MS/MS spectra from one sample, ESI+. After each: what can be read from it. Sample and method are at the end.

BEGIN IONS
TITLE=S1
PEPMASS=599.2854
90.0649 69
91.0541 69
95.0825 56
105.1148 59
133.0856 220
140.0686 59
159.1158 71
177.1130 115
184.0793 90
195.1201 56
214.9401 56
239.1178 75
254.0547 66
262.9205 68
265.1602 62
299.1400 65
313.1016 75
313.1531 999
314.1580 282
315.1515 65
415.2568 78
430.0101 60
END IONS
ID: Tentative composition C34H39N4O6+. A better scan would help confirm this. RT 264 s.
Peak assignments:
- 313.1531 C18H21N2O3+
- 313.1016 C25H13+
- 254.0547 C13H8N3O3+
- 239.1178 C15H15N2O+
- 159.1158 C12H15+
- 91.0541 C7H7+

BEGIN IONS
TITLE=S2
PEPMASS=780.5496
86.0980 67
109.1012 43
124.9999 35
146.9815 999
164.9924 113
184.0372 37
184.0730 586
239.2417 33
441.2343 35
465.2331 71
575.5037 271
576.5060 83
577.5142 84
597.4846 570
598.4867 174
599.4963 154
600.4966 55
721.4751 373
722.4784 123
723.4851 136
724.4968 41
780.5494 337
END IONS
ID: Tentatively the lipid PC 34:2 (C42H80NO8P, [M+Na]+). RT 339 s.
Peak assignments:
- 780.5494 precursor
- 721.4751 C39H71NaO8P+ (C3H9N lost)
- 577.5142 C35H70NaO4+
- 575.5037 C37H67O4+
- 164.9924 C2H7NaO5P+
- 146.9815 C2H5NaO4P+
- 109.1012 C8H13+

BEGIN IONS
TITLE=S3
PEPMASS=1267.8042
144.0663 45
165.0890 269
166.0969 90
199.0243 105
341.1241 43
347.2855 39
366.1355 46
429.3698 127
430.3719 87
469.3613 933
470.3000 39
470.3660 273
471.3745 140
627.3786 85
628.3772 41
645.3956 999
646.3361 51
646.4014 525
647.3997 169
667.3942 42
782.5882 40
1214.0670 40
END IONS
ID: Tentative composition C70H116NaO18+. Another ion of the same compound would help confirm this. Some main peaks are unassigned, so the spectrum may be mixed. RT 283 s.

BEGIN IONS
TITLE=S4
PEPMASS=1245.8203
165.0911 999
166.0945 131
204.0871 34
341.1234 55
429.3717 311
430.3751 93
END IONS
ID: Tentative composition C70H117O18+. Class: Prenol lipids. RT 282 s.
Peak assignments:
- 429.3717 C29H49O2+
- 341.1234 C16H21O8+
- 165.0911 C10H13O2+

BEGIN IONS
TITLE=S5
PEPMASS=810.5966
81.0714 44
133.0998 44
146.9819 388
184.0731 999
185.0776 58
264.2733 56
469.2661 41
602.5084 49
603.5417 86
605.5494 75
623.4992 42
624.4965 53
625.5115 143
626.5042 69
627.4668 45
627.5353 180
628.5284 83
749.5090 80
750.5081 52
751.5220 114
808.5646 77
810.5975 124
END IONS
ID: Likely the lipid PC 38:4 (C46H84NO8P, [M+H]+). RT 328 s.
Peak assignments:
- 810.5975 precursor
- 751.5220 C43H76O8P+ (C3H9N lost)
- 628.5284 C40H70NO4+
- 624.4965 C33H71NO7P+
- 623.4992 C34H72O7P+
- 605.5494 C39H73O4+
- 184.0731 C5H15NO4P+

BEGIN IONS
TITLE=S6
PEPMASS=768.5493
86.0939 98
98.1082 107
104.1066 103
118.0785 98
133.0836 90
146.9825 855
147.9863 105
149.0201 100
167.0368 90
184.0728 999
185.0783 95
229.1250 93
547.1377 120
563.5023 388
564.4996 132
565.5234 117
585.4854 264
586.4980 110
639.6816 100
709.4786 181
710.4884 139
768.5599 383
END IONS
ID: Tentative composition C41H80NNaO8P+. Class: Glycerophospholipids. RT 313 s.
Peak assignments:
- 709.4786 C38H71NaO8P+ (C3H9N lost)
- 563.5023 C36H67O4+
- 149.0201 C6H6NaO3+
- 104.1066 C5H14NO+

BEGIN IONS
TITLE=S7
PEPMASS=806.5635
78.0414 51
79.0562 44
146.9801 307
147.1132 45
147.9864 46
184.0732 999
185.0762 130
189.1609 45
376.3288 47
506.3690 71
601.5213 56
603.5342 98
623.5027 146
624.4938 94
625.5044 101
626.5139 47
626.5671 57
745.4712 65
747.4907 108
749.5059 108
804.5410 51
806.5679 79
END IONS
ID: Likely formula C46H80NO8P ([M+H]+, ion C46H81NO8P+). Class: Glycerophospholipids. A better scan would help confirm this. RT 351 s.
Peak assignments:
- 806.5679 precursor
- 747.4907 C43H72O8P+ (C3H9N lost)
- 626.5139 C40H68NO4+
- 624.4938 C33H71NO7P+
- 623.5027 C41H67O4+
- 603.5342 C39H71O4+
- 184.0732 C5H15NO4P+

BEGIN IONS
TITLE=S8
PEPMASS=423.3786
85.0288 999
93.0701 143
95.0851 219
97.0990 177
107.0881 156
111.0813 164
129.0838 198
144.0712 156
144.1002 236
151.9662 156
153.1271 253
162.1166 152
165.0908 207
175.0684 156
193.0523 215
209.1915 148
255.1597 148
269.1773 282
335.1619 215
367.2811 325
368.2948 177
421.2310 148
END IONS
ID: Small ions: 153.1271 C10H17O+, 95.0851 C7H11+, 93.0701 C7H9+, 85.0288 C4H5O2+. RT 287 s.

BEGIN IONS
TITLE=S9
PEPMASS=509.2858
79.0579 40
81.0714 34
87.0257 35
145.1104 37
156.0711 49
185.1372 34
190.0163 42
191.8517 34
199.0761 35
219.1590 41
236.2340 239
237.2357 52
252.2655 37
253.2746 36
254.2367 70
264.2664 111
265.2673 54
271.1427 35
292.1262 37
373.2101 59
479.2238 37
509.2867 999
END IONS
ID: Tentative composition C29H42NaO6+. A better scan would help confirm this. RT 329 s.

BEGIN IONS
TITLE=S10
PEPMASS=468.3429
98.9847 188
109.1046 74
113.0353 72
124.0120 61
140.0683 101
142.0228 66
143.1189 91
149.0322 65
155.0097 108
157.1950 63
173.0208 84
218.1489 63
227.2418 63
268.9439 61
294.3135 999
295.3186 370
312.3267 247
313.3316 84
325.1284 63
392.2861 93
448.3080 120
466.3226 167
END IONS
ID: Tentatively the lipid LPE O-18:0 (C23H50NO6P, [M+H]+). RT 268 s.
Peak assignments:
- 312.3267 C20H42NO+
- 294.3135 C20H40N+
- 173.0208 C3H10O6P+
- 157.1950 C11H25+
- 155.0097 C3H8O5P+
- 113.0353 C2H10O3P+
- 98.9847 H4O4P+

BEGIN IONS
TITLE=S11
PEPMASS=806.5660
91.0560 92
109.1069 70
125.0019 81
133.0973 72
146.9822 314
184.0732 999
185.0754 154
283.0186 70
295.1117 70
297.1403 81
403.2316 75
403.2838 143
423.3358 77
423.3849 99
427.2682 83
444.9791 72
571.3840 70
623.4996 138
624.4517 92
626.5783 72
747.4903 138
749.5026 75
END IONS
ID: Likely formula C46H80NO8P ([M+H]+, ion C46H81NO8P+). Class: Glycerophospholipids. RT 317 s.
Peak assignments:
- 747.4903 C43H72O8P+ (C3H9N lost)
- 403.2838 C25H39O4+
- 295.1117 C22H15O+
- 184.0732 C5H15NO4P+

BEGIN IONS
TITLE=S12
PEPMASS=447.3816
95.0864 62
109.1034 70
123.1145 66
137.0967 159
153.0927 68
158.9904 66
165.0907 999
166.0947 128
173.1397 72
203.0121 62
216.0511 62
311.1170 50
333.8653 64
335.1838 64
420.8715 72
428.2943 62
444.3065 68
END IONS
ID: Tentative composition C29H51O3+. Class: Prenol lipids. RT 290 s.
Chance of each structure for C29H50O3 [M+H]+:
- 13-hydroxy-alpha-tocopherol, Cc1c(C)c2c(c(C)c1O)CCC(C)(CCCC(C)CCCC(C)CCCC(C)CO)O2 (0.09)
- Cc1c(C)c2c(c(C)c1O)CCC(C)(CCCC(C)CC(O)CC(C)CCCC(C)C)O2 (0.08)
- Tocopherylquinone, CC1=C(C)C(=O)C(CCC(C)(O)CCCC(C)CCCC(C)CCCC(C)C)=C(C)C1=O (0.04)
- Cc1c(C)c2c(c(C)c1O)CCC(C)(CCCCCCCCCCCCCCCCO)O2 (0.04)
- Cc1c(C)c2c(c(C)c1O)CCC(C)(COCCC(C)CCCC(C)CCCC(C)C)O2 (0.03)
- not listed (0.72)
Peak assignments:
- 165.0907 C10H13O2+
- 137.0967 C9H13O+

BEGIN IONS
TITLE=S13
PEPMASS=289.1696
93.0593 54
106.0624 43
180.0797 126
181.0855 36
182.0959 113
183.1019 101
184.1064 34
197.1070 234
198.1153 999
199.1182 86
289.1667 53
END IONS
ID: Ranked ion formulas (unconfirmed): C20H21N2+ (score 0.86, explains 44%). Top candidate: [M+H]+ of C20H20N2. Assuming C20H21N2+: peaks explained: 197.1070 C13H13N2+, 182.0959 C13H12N+, 180.0797 C13H10N+. RT 276 s.

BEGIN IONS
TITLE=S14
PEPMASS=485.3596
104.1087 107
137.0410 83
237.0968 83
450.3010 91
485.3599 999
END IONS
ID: Composition C29H50NaO4+; not identified further. Another ion of the same compound would help confirm this. RT 356 s.

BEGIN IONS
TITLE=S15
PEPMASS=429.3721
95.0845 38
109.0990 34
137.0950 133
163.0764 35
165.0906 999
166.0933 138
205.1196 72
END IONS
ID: Composition C29H49O2+; not identified further. A better scan would help confirm this. RT 277 s.
Peak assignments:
- 165.0906 C10H13O2+
- 137.0950 C9H13O+

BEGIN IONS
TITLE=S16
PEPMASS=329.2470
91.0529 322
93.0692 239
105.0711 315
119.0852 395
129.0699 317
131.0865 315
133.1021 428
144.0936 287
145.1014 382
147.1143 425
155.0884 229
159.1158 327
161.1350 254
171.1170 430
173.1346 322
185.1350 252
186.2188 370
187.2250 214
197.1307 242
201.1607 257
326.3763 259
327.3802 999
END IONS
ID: Composition C22H33O2+; not identified further. Some main peaks are unassigned, so the spectrum may be mixed. RT 328 s.

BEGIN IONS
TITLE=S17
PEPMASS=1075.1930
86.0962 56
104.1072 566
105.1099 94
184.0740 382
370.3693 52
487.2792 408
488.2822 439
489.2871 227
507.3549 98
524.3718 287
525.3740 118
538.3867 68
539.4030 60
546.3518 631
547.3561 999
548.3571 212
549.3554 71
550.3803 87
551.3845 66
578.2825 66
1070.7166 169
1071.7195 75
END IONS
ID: Small ions: 104.1072 C5H14NO+, 86.0962 C5H12N+. Commonly read as 104.1072 (choline), though other structures fit. RT 260 s.

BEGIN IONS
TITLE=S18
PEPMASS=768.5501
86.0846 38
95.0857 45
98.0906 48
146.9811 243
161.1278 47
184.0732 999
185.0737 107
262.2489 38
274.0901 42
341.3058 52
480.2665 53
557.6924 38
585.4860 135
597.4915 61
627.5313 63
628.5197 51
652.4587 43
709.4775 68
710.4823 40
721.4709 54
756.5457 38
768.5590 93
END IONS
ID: Tentative composition C43H79NO8P+. Class: Glycerophospholipids. RT 350 s.
Peak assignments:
- 768.5590 precursor
- 709.4775 C40H70O8P+ (C3H9N lost)
- 627.5313 C41H71O4+
- 585.4860 C38H65O4+
- 184.0732 C5H15NO4P+
- 95.0857 C7H11+

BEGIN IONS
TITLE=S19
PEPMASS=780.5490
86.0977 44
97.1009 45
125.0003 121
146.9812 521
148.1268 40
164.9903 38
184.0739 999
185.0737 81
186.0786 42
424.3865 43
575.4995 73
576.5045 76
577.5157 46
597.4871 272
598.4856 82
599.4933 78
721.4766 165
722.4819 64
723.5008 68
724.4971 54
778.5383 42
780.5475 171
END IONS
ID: Tentative composition C42H80NNaO8P+. Class: Glycerophospholipids. RT 305 s.
Peak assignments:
- 780.5475 precursor
- 721.4766 C39H71NaO8P+ (C3H9N lost)
- 597.4871 C39H65O4+
- 146.9812 C2H5NaO4P+
- 97.1009 C7H13+

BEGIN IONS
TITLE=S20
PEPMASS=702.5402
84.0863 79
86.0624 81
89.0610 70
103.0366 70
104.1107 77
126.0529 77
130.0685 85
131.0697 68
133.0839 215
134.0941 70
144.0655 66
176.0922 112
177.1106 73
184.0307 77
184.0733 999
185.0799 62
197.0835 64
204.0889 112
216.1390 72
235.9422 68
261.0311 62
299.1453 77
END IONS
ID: Tentative composition C39H77NO7P+. Class: Glycerophospholipids. RT 289 s.
Peak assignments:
- 185.0799 C9H13O4+
- 184.0733 C5H15NO4P+
- 176.0922 C7H14NO4+
- 144.0655 C6H10NO3+
- 131.0697 C6H11O3+

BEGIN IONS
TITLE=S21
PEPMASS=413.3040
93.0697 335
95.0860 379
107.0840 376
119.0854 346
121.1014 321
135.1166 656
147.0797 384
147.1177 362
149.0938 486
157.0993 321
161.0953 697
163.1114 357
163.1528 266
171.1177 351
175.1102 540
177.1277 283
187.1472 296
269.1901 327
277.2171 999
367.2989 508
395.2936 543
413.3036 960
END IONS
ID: Composition C27H41O3+; not identified further. RT 298 s.

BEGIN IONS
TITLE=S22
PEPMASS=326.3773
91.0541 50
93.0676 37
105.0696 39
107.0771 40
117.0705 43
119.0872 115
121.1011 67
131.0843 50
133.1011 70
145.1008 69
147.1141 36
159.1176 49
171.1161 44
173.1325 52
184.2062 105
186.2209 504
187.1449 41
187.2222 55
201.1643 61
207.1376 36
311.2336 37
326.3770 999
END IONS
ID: [M]+ of C22H48N; a weak lead is Didecyl-dimethylammonium, CCCCCCCCCC[N+](C)(C)CCCCCCCCCC or something close to it. RT 329 s.
Chance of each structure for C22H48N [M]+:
- Didecyl-dimethylammonium, CCCCCCCCCC[N+](C)(C)CCCCCCCCCC (0.58)
- not listed (0.42)
Peak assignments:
- 326.3770 precursor
- 186.2209 C12H28N+
- 184.2062 C12H26N+

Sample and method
Organism: Mus musculus
MS platform: impact
This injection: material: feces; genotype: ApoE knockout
Data set: ApoE-Knockout Mice Hypoxia Antibiotics
Keywords: Fecal, Mouse, Hypoxia
